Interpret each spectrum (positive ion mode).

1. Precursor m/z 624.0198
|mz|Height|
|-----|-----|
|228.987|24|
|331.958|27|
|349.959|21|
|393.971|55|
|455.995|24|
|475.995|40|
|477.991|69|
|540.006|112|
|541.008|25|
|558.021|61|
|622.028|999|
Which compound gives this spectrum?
Reads as inorganic or metal-containing ion. This scan alone may not settle the call. Retention 499 s.

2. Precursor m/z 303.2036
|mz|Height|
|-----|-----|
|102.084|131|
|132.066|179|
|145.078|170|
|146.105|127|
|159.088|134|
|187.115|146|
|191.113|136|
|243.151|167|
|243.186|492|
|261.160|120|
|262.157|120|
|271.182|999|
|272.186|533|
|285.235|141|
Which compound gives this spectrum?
Ion formula probably C18H27N2O2+. This scan alone may not settle the call. Retention 272 s.
Fragment ions: 271.182 = C17H23N2O+ (CH4O lost) | 261.160 = C15H21N2O2+ (C3H6 lost) | 243.186 = C16H23N2+ (C2H4O2 lost) | 243.151 = C15H19N2O+ (C3H8O lost) | 145.078 = C9H9N2+
Candidates for C18H26N2O2 [M+H]+, with the chance of each: 0.06 COC(=O)CCCCCCCCCc1nc2ccccc2[nH]1 (in silico) | 0.04 COC(=O)CCCCCCCCCc1cccc2cncn12 (in silico) | 0.90 other

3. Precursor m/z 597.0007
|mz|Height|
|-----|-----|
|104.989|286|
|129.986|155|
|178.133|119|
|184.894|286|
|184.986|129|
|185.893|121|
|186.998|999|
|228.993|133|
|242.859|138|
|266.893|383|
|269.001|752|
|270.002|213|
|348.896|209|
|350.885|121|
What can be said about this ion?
No confident formula. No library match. Retention 555 s.

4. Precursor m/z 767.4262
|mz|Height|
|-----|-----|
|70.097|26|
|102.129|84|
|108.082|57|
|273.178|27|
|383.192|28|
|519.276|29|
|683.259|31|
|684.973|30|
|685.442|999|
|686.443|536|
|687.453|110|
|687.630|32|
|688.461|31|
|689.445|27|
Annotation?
Low-mass fragments fit 108.082 C7H10N+, 102.129 C6H16N+. No confident formula. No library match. Retention 629 s.

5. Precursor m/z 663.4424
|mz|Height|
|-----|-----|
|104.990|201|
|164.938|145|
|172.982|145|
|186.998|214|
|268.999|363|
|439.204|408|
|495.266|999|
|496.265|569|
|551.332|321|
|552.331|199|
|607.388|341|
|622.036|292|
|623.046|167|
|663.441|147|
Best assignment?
Ion formula probably C42H64O4P+. This scan alone may not settle the call. Much of the strong signal is not assigned to this ion. Retention 482 s.

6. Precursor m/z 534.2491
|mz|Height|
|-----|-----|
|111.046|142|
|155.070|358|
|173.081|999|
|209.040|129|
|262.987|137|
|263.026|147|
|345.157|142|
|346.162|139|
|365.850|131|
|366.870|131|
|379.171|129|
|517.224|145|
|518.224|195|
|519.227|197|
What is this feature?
Losses from the precursor: NH3 to 517.224. Candidate ion formulas, none certain: C28H40NO7S+ (score 0.08, explains 78%). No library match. Retention 354 s.

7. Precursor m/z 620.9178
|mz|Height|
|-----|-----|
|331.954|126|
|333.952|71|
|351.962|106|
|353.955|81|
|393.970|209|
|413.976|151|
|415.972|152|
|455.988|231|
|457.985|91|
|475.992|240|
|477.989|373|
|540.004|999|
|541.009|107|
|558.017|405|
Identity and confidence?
Reads as inorganic or metal-containing ion. Retention 184 s.

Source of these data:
MS platform: impact
Preparation in this study: Sea surface water extracted on C18 or carbon solid phase; aerosol collected as sea spray; injections of 5-20 uL; reversed-phase LC on Bruker maXis Impact QTOF.
Sample metadata: material: sea surface water; method: injection 20 uL; extract: carbon solid-phase filter
Dataset: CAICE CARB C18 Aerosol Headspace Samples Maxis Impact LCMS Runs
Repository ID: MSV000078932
